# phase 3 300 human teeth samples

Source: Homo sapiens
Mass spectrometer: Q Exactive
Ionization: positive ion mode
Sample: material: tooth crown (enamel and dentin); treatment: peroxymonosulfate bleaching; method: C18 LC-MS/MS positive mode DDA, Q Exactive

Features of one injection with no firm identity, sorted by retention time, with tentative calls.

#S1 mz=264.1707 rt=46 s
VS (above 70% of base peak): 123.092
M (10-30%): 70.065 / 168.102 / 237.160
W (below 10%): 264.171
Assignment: Losses from the precursor: HCN to 237.160. Candidate ion formulas, none certain: C14H22N3O2+ (score 0.83, explains 75%). Assuming C14H22N3O2+: peaks explained: 168.102 C9H14NO2+, 123.092 C7H11N2+, 70.065 C4H8N+.

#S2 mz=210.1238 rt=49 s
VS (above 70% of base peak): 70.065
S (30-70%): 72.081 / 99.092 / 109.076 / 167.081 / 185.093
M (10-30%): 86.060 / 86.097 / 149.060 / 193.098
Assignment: Losses from the precursor: NH3 to 193.098. Best ion formula, uncertain: C10H16N3O2+. (p = 0.67)

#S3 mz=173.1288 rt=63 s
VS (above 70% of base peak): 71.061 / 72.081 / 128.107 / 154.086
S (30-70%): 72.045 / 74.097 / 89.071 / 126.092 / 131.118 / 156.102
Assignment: Losses from the precursor: NH3 to 156.102, C2H2O to 131.118, CH3NO to 128.107. Fragments: 128.107 C7H14NO+, 72.081 C4H10N+, 72.045 C3H6NO+, 71.061 C3H7N2+. Ion formula C8H17N2O2+; adduct and structure open. (p = 1.00)

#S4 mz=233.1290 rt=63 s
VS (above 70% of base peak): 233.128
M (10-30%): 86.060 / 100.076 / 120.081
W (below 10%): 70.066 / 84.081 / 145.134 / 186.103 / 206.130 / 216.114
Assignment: Fragments: 120.081 C8H10N+, 100.076 C5H10NO+, 86.060 C4H8NO+, 84.081 C5H10N+, 70.066 C4H8N+. C13H17N2O2+; most likely C13H16N2O2 as [M+H]+. No structure assigned. (p = 0.75)

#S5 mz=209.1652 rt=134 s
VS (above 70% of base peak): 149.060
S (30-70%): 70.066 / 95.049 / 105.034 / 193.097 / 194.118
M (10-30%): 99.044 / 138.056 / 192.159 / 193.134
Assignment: Ion formula C12H21N2O+; adduct and structure open. This scan alone may not settle the call. Much of the strong signal is not assigned to this ion.

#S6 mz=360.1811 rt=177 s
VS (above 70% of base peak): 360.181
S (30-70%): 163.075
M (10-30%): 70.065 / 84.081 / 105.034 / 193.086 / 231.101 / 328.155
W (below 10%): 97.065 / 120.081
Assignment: Losses from the precursor: CH4O to 328.155. Assigned ions: 163.075 C10H11O2+, 105.034 C7H5O+, 84.081 C5H10N+, 70.065 C4H8N+. Best ion formula, uncertain: C20H26NO5+. (p = 0.80).
Structure candidates for C20H22O5 [M+NH4]+, most likely first: Di(propylene glycol) dibenzoate, CC(COCC(C)OC(=O)c1ccccc1)OC(=O)c1ccccc1, p=0.19 | other, p=0.81

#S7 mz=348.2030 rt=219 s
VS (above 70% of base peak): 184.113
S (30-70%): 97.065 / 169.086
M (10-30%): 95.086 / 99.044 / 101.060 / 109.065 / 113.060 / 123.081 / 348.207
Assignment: Best ion formula, uncertain: C16H30NO7+. This scan alone may not settle the call. (p = 0.88)

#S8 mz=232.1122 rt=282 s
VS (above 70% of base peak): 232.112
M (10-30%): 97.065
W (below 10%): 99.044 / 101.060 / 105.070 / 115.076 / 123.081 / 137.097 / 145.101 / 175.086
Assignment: By mass alone: 101.060 C5H9O2+, 99.044 C5H7O2+, 97.065 C6H9O+. Candidate ion formulas, none certain: C9H18N3O2S+ (score 0.10, explains 76%).

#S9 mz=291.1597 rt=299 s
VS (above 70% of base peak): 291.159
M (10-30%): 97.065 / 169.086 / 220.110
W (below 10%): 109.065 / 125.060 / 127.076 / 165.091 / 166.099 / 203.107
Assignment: Main product ions: 169.086 C9H13O3+, 165.091 C10H13O2+, 97.065 C6H9O+. C17H23O4+; most likely C17H22O4 as [M+H]+. No structure assigned. (p = 0.86)

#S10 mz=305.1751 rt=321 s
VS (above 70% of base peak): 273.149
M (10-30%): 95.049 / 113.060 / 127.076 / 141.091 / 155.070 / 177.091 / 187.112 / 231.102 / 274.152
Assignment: Losses from the precursor: CH4O to 273.149. C18H25O4+; most likely C18H24O4 as [M+H]+. No structure assigned. (p = 0.84)

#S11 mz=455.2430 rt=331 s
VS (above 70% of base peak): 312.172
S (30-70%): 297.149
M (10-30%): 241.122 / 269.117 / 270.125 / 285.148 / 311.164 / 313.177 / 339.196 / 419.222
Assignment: Losses from the precursor: 2 H2O to 419.222. Best ion formula, uncertain: C27H35O6+. (p = 0.55)

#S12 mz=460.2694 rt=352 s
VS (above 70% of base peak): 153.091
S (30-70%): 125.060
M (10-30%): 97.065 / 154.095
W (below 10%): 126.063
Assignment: By mass alone: 125.060 C7H9O2+, 97.065 C6H9O+. Candidate ion formulas, none certain: C26H38NO6+ (score 0.77, explains 81%).

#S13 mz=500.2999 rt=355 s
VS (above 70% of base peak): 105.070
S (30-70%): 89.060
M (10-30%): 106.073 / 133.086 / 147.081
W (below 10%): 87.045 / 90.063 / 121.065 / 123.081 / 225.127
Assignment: By mass alone: 133.086 C6H13O3+, 105.070 C8H9+, 89.060 C4H9O2+. Candidate ion formulas, none certain: C29H42NO6+ (score 0.24, explains 83%); C22H47NO9P+ (score 0.12, explains 83%).

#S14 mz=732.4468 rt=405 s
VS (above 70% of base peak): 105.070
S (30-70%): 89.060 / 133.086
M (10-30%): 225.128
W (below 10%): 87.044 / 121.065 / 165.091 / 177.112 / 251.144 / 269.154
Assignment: By mass alone: 133.086 C6H13O3+, 105.070 C8H9+, 89.060 C4H9O2+.

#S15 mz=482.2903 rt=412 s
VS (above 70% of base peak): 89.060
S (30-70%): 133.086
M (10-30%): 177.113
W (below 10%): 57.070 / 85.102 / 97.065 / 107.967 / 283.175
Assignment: By mass alone: 133.086 C6H13O3+, 89.060 C4H9O2+, 85.102 C6H13+.

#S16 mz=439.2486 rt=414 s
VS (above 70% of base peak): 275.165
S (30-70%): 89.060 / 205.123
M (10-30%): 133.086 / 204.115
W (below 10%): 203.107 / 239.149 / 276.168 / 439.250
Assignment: Assigned ions: 275.165 C17H23O3+, 205.123 C13H17O2+, 203.107 C13H15O2+. Best ion formula, uncertain: C27H35O5+. (p = 0.71)

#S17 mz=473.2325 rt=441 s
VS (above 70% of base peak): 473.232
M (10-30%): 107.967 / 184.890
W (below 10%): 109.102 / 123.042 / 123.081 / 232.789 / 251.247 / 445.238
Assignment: Losses from the precursor: CO to 445.238. Best ion formula, uncertain: C30H33O5+. Another ion of the same compound would help confirm this.

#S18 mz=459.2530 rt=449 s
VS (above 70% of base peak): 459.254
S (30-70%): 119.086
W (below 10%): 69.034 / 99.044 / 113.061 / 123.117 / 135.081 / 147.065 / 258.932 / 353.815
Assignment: By mass alone: 135.081 C9H11O+, 119.086 C9H11+, 113.061 C6H9O2+. Candidate ion formulas, none certain: C30H35O4+ (score 0.71, explains 61%); C22H39N2O6S+ (score 0.09, explains 61%).

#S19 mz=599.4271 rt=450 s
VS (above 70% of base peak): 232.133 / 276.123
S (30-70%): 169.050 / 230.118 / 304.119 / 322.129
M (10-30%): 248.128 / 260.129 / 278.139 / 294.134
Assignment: By mass alone: 169.050 C8H9O4+.
